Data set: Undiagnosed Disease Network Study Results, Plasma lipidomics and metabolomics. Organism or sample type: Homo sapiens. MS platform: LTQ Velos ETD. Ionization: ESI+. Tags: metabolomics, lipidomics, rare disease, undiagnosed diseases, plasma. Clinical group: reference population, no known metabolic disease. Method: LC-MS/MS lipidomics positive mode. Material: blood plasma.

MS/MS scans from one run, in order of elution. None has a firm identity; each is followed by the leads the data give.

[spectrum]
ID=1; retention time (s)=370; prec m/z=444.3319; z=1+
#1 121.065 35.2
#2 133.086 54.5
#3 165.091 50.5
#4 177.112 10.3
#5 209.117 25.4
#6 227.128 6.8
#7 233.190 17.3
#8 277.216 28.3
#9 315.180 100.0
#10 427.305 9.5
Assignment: Likely CC(C)(C)CC(C)(C)c1ccc(OCCOCCOCCOCCOCCO)cc1 (C24H42O6, [M+NH4]+). Likely class: Benzene and substituted derivatives.
Peak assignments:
  m/z 121.065 C8H9O+
  m/z 165.091 C10H13O2+
  m/z 209.117 C12H17O3+
  m/z 227.128 C12H19O4+
  m/z 233.190 C16H25O+ (*CCOc1ccc(C(C)(C)CC(C)(C)C)cc1)
  m/z 315.180 C16H27O6+ (*c1ccc(OCCOCCOCCOCCOCCO)cc1)
  m/z 427.305 C24H43O6+ loss of NH3
Candidates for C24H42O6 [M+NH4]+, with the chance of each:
  CC(C)(C)CC(C)(C)c1ccc(OCCOCCOCCOCCOCCO)cc1, p=0.71
  CCCCCC(C)(C)c1ccc(OCCOCCOCCOCCOCCO)cc1, p=0.04
  none of these, p=0.25

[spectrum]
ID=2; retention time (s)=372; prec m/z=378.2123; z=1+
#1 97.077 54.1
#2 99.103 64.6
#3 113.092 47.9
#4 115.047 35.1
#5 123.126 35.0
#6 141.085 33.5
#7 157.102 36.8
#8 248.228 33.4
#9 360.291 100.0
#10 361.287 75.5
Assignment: Low-mass fragments fit 157.102 C12H13+.

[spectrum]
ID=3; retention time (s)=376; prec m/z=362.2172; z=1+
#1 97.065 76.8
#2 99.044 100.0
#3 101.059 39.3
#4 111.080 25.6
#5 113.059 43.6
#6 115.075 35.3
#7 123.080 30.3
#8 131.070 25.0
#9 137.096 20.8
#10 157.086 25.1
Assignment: Ion C17H32NO7+, likely [M+NH4]+ of C17H28O7; structure open.
Peak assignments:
  m/z 97.065 C6H9O+
  m/z 99.044 C5H7O2+
  m/z 101.059 C5H9O2+
  m/z 111.080 C7H11O+
  m/z 113.059 C6H9O2+
  m/z 115.075 C6H11O2+
  m/z 123.080 C8H11O+
  m/z 131.070 C6H11O3+
  m/z 137.096 C9H13O+
  m/z 157.086 C8H13O3+

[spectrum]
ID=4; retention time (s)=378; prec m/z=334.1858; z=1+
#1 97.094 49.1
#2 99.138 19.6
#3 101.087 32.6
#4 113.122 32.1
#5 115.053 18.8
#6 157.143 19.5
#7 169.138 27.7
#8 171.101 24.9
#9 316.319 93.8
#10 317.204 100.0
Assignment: Ion formula C15H28NO7+; adduct and structure open. This scan alone may not settle the call. Some main peaks are unassigned, so the spectrum may be mixed.

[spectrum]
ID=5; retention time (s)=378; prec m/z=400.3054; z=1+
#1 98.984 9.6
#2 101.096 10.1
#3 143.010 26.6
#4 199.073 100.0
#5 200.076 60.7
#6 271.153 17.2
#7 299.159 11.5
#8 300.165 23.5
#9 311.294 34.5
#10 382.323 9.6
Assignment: Tentative composition C22H42NO5+. This scan alone may not settle the call.

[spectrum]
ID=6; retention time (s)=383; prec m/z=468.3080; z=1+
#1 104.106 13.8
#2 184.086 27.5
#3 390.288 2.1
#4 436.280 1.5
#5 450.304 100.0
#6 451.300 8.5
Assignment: Ion formula C22H47NO7P+; adduct and structure open. This scan alone may not settle the call.

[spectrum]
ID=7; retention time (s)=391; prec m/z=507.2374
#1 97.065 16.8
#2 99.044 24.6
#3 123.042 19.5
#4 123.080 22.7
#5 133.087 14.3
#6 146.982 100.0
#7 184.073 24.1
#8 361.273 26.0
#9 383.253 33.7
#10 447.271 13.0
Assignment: Low-mass fragments fit 123.080 C8H11O+, 97.065 C6H9O+.

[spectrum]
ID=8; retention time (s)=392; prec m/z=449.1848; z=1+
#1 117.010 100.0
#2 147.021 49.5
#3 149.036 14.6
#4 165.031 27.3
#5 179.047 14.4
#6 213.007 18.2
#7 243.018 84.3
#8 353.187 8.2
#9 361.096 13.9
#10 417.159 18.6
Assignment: Tentative composition C20H35O7P2+.
Peak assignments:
  m/z 147.021 C5H8O3P+
  m/z 149.036 C5H10O3P+
  m/z 165.031 C5H10O4P+
  m/z 179.047 C6H12O4P+
  m/z 213.007 C5H11O5P2+
  m/z 243.018 C6H13O6P2+
  m/z 353.187 C19H30O4P+ loss of CH5O3P
  m/z 361.096 C15H23O6P2+ loss of C5H12O
  m/z 417.159 C19H31O6P2+ loss of CH4O

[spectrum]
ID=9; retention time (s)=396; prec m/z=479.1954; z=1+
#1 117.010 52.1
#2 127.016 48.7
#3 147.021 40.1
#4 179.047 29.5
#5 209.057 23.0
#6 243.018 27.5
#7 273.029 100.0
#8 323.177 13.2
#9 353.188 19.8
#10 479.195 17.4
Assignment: Ion C21H37O8P2+, likely [M+H]+ of C21H36O8P2; structure open.
Peak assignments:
  m/z 127.016 C2H8O4P+
  m/z 147.021 C5H8O3P+
  m/z 179.047 C6H12O4P+
  m/z 209.057 C7H14O5P+
  m/z 243.018 C6H13O6P2+
  m/z 273.029 C7H15O7P2+
  m/z 323.177 C18H28O3P+
  m/z 353.188 C19H30O4P+
  m/z 479.195 C21H37O8P2+ (precursor)
Candidates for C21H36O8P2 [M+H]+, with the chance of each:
  COP(=O)(OC)OCC1(CO)COP(Oc2ccc(C(C)(C)C)cc2C(C)(C)C)OC1 (in silico), p=0.13
  none of these, p=0.87

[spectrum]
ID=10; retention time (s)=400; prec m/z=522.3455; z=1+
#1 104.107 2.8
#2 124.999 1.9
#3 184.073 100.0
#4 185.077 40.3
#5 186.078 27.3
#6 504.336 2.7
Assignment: A weak lead: LPC 18:2, C26H50NO7P, [M+H]+. The selected precursor is its M+2 isotope peak.

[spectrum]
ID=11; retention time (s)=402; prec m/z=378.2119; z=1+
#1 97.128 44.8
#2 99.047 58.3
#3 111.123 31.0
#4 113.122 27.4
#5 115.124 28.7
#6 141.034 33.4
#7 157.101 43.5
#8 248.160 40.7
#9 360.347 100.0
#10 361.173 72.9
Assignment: Low-mass fragments fit 157.101 C12H13+, 115.124 C6H15N2+.

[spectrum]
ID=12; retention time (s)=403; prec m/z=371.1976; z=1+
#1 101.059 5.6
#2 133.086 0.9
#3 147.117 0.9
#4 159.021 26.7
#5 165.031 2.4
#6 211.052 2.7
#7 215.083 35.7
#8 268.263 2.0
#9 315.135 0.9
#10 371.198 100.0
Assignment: Reads as metal adduct ion.

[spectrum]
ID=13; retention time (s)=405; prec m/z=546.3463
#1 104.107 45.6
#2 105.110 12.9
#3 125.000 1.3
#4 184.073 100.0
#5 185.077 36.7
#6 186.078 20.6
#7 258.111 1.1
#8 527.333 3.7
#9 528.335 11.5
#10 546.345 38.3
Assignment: Precursor loses H2O to 528.335. Low-mass fragments fit 104.107 C5H14NO+.

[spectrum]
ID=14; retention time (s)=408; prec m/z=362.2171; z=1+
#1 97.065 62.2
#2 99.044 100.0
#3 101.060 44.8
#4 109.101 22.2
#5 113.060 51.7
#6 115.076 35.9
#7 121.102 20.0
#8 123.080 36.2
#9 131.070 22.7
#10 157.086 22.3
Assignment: Ion C17H32NO7+, likely [M+NH4]+ of C17H28O7; structure open.
Peak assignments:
  m/z 97.065 C6H9O+
  m/z 99.044 C5H7O2+
  m/z 101.060 C5H9O2+
  m/z 109.101 C8H13+
  m/z 113.060 C6H9O2+
  m/z 115.076 C6H11O2+
  m/z 121.102 C9H13+
  m/z 123.080 C8H11O+
  m/z 131.070 C6H11O3+
  m/z 157.086 C8H13O3+

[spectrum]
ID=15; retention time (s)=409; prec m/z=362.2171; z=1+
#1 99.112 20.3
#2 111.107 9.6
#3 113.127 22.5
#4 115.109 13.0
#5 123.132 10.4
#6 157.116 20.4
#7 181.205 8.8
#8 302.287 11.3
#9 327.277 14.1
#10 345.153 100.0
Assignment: Ion formula C17H32NO7+; adduct and structure open. This scan alone may not settle the call.

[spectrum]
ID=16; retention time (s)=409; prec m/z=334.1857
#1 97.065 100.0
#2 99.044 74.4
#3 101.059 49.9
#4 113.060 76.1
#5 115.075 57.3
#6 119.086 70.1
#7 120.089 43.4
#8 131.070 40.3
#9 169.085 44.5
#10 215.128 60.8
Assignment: Ion C15H28NO7+, likely [M+NH4]+ of C15H24O7; structure open. This scan alone may not settle the call.
Peak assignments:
  m/z 97.065 C6H9O+
  m/z 99.044 C5H7O2+
  m/z 101.059 C5H9O2+
  m/z 113.060 C6H9O2+
  m/z 115.075 C6H11O2+
  m/z 119.086 C9H11+
  m/z 131.070 C6H11O3+
  m/z 169.085 C9H13O3+
  m/z 215.128 C11H19O4+

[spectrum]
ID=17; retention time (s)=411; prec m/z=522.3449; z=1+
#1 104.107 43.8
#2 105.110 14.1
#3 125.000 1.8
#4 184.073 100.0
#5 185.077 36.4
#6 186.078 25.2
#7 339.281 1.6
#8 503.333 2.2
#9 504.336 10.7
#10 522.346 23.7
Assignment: A weak lead: LPC 18:2, C26H50NO7P, [M+H]+. The selected precursor is its M+2 isotope peak.

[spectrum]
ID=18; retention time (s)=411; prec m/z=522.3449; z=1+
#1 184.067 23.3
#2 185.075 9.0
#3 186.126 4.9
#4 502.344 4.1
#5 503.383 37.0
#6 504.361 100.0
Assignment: Tentative composition C26H51NO7P+. The selected precursor is its M+2 isotope peak.

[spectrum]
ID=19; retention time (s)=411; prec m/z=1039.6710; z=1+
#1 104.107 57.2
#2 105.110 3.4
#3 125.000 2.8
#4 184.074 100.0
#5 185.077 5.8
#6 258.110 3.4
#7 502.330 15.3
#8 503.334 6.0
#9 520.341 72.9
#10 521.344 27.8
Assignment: Tentative composition C52H101N2O14P2+. Likely class: Glycerophospholipids.
Peak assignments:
  m/z 104.107 C5H14NO+
  m/z 184.074 C5H15NO4P+

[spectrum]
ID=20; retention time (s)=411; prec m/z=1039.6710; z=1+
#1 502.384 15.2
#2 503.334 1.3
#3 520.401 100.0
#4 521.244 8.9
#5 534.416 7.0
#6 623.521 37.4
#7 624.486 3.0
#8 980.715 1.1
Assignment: Tentative composition C52H101N2O14P2+. This scan alone may not settle the call. Some main peaks are unassigned, so the spectrum may be mixed.

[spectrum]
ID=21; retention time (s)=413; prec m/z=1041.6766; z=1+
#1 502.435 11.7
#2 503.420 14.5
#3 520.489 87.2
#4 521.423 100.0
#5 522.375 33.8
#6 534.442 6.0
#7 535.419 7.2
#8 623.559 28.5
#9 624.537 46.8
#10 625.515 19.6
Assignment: Tentative composition C52H101N2O14P2+. The selected precursor is its M+2 isotope peak.

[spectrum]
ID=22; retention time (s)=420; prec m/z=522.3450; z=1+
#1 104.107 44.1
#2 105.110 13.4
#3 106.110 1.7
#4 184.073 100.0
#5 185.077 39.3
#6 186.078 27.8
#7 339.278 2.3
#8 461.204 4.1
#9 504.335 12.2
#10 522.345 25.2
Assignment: Precursor loses H2O to 504.335. Low-mass fragments fit 104.107 C5H14NO+.

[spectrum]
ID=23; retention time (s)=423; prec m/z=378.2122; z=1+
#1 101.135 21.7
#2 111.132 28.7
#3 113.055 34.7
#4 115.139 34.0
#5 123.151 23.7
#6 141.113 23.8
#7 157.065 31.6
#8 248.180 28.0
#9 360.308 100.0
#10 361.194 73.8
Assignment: Tentative composition C17H32NO8+. This scan alone may not settle the call.

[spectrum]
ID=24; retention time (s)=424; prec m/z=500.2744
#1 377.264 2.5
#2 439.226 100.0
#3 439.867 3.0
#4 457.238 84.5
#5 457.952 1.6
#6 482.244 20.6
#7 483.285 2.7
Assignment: Ion formula C23H44NNaO7P+; adduct and structure open. Another ion of the same compound would help confirm this.

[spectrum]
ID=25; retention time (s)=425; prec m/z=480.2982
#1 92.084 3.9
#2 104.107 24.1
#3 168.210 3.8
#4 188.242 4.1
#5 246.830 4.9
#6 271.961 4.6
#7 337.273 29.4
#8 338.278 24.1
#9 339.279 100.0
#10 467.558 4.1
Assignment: Precursor loses C2H8NO4P to 339.279. Low-mass fragments fit 104.107 C5H14NO+.

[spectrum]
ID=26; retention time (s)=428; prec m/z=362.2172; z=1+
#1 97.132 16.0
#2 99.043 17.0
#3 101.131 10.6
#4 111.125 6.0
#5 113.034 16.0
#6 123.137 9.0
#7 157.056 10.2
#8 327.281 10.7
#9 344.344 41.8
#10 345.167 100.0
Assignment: Ion formula C17H32NO7+; adduct and structure open. This scan alone may not settle the call.

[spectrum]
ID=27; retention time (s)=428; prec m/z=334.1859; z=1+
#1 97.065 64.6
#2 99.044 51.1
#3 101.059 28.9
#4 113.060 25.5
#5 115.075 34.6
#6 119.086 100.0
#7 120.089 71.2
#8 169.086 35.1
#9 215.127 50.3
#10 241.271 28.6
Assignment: Ion C15H28NO7+, likely [M+NH4]+ of C15H24O7; structure open. This scan alone may not settle the call.
Peak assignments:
  m/z 97.065 C6H9O+
  m/z 99.044 C5H7O2+
  m/z 101.059 C5H9O2+
  m/z 113.060 C6H9O2+
  m/z 115.075 C6H11O2+
  m/z 119.086 C9H11+
  m/z 169.086 C9H13O3+
  m/z 215.127 C11H19O4+

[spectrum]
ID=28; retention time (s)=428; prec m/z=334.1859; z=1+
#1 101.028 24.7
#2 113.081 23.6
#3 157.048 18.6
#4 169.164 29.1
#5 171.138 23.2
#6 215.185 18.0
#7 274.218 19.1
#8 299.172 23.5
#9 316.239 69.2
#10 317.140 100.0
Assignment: Ion formula C15H28NO7+; adduct and structure open. This scan alone may not settle the call.

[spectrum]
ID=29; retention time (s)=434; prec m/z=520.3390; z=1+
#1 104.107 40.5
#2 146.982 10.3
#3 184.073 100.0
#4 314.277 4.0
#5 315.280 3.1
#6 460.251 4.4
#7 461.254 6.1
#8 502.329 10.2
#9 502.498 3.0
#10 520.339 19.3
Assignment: A weak lead: LPC 18:2, C26H50NO7P, [M+H]+.
Peak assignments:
  m/z 104.107 C5H14NO+
  m/z 184.073 C5H15NO4P+
  m/z 502.329 C26H49NO6P+ loss of H2O
  m/z 520.339 C26H51NO7P+ (precursor)

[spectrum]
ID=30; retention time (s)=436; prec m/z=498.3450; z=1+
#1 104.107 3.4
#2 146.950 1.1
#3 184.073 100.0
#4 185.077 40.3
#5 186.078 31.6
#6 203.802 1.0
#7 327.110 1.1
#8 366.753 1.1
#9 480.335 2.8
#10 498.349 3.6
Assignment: Tentative composition C24H51NO7P+. The selected precursor is its M+2 isotope peak.
